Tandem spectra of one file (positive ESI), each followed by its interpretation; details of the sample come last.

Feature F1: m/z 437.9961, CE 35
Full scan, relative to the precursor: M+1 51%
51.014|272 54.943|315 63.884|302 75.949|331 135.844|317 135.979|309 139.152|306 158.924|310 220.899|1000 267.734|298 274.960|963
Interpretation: Likely inorganic or metal-containing ion. RT 23.5 min.

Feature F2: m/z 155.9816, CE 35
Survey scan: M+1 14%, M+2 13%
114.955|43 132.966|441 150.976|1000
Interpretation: Likely inorganic or metal-containing ion. RT 23.5 min.

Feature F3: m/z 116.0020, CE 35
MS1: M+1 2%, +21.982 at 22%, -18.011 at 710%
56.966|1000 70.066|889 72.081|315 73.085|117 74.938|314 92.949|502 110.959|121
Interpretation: No formula scored well. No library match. RT 23.5 min.

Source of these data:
Instrument: Q Exactive
Preparation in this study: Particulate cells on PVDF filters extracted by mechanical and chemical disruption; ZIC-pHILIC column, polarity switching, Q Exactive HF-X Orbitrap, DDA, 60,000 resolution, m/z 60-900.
Dose: 90 nM
Method: HILIC positive mode DDA
Treatment: 13C7,15N-labelled homarine
Material: marine particulate matter on filter
Time: 96 hours
Latitude and longitude as deposited: 48.15 N, 123.01 W
Setting: Puget Sound seawater, 8 m depth, summer
Dataset: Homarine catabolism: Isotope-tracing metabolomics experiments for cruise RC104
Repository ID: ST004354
